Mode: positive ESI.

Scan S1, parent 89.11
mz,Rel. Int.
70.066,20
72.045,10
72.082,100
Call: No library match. No formula scored well. Small ions: 72.082 C4H10N+. RT = 8.6 min

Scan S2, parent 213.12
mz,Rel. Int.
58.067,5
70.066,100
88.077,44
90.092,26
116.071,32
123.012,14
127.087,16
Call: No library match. No formula scored well. Small ions: 116.071 C5H10NO2+, 88.077 C4H10NO+. RT = 8.4 min

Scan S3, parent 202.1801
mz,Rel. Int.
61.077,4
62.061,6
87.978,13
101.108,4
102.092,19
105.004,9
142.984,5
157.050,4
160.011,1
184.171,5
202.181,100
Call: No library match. No formula scored well. Small ions: 102.092 C5H12NO+, 62.061 C2H8NO+. RT = 8.2 min

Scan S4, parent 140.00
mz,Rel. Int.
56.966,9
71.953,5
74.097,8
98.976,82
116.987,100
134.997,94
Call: Reads as inorganic or metal-containing ion. (p = 0.80). RT = 8.5 min

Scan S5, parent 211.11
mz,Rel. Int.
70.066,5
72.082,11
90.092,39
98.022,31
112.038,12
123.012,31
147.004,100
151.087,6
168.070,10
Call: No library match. No formula scored well. Small ions: 151.087 C8H11N2O+, 90.092 C4H12NO+, 72.082 C4H10N+. RT = 8.7 min

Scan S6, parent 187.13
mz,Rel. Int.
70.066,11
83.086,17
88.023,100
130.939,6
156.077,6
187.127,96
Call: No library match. No formula scored well. RT = 8.2 min

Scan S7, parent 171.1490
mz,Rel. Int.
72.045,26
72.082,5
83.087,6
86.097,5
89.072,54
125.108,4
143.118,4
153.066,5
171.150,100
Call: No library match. No formula scored well. Small ions: 125.108 C7H13N2+, 89.072 C3H9N2O+, 86.097 C5H12N+, 83.087 C6H11+, 72.082 C4H10N+, 72.045 C3H6NO+. RT = 8.9 min

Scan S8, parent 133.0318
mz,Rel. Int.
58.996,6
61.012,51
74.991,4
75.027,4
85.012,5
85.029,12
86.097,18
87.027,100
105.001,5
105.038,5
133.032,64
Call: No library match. No formula scored well. Small ions: 85.029 C4H5O2+. RT = 8.7 min

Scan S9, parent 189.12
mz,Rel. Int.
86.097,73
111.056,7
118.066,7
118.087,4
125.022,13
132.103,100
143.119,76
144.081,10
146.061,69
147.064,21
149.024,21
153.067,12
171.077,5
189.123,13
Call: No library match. No formula scored well. RT = 8.8 min

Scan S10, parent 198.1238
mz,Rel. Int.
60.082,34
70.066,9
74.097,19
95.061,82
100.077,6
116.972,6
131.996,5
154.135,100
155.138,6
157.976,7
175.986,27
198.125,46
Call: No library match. No formula scored well. Small ions: 154.135 C8H16N3+, 100.077 C5H10NO+, 95.061 C5H7N2+, 74.097 C4H12N+, 70.066 C4H8N+, 60.082 C3H10N+. RT = 8.8 min

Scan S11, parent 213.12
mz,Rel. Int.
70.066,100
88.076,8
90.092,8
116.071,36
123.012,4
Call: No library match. No formula scored well. Small ions: 116.071 C5H10NO2+, 90.092 C4H12NO+, 88.076 C4H10NO+, 70.066 C4H8N+. Possible markers: 70.066 (proline immonium). RT = 8.9 min

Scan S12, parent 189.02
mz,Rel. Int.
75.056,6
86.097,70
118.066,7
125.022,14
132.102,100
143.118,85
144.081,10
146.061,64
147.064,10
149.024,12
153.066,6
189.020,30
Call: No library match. No formula scored well. RT = 8.9 min

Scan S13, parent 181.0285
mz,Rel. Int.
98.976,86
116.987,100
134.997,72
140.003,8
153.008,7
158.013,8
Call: Reads as inorganic or metal-containing ion. (p = 0.80). RT = 8.8 min

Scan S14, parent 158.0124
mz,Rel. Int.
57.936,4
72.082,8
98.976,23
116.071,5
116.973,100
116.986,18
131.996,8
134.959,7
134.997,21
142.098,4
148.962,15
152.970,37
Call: Reads as inorganic or metal-containing ion. (p = 0.80). RT = 8.9 min

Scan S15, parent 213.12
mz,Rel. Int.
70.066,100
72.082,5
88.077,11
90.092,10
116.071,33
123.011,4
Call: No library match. No formula scored well. Small ions: 116.071 C5H10NO2+, 90.092 C4H12NO+, 88.077 C4H10NO+. RT = 8.6 min

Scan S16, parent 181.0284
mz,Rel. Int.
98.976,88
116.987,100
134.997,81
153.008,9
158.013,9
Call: Probably not a sample metabolite as such: calcium adduct ion, CaC6H9N2O2+. (p = 0.89). RT = 8.6 min

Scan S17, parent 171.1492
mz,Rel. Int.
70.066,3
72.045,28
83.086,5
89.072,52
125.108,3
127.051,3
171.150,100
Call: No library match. No formula scored well. Small ions: 125.108 C7H13N2+, 89.072 C3H9N2O+, 83.086 C6H11+, 72.045 C3H6NO+, 70.066 C4H8N+. RT = 8.4 min

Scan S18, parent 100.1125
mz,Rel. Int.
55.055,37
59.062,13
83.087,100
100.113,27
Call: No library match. No formula scored well. Small ions: 83.087 C6H11+, 55.055 C4H7+. RT = 8.2 min

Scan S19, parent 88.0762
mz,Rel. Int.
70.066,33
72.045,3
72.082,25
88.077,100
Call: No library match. No formula scored well. Small ions: 72.082 C4H10N+, 72.045 C3H6NO+, 70.066 C4H8N+. Possible markers: 70.066 (proline immonium). RT = 8.7 min

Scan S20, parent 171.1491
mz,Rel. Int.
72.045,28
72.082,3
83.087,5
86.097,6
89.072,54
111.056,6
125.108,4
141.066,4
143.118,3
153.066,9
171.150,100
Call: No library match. No formula scored well. Small ions: 125.108 C7H13N2+, 89.072 C3H9N2O+, 86.097 C5H12N+, 83.087 C6H11+, 72.082 C4H10N+, 72.045 C3H6NO+. RT = 8.8 min

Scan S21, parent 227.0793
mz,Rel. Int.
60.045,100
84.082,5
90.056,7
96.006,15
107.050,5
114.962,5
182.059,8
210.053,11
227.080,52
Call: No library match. No formula scored well. Small ions: 90.056 C3H8NO2+, 84.082 C5H10N+, 60.045 C2H6NO+. RT = 8.7 min

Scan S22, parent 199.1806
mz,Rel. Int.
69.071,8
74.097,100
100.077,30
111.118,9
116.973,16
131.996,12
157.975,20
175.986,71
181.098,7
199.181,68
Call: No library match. No formula scored well. Small ions: 111.118 C8H15+, 100.077 C5H10NO+, 74.097 C4H12N+, 69.071 C5H9+. RT = 8.4 min

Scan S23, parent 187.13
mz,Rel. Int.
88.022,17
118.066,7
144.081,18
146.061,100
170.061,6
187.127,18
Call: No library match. No formula scored well. RT = 8.7 min

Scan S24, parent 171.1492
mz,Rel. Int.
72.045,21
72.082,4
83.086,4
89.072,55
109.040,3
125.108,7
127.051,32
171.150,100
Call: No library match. No formula scored well. Small ions: 125.108 C7H13N2+, 89.072 C3H9N2O+, 83.086 C6H11+, 72.082 C4H10N+, 72.045 C3H6NO+. RT = 8.2 min

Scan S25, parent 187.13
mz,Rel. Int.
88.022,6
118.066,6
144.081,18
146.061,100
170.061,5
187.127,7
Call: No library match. No formula scored well. RT = 8.5 min

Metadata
MS platform: Q Exactive
Study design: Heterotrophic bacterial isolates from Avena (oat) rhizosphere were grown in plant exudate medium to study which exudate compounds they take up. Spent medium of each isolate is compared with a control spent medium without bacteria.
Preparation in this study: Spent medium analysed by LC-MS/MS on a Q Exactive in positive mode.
Run details: run type: medium control; method: Q Exactive, positive mode, LC-MS/MS; material: spent medium; treatment: no bacteria (control)
Data set: Avena isolates exudates uptake
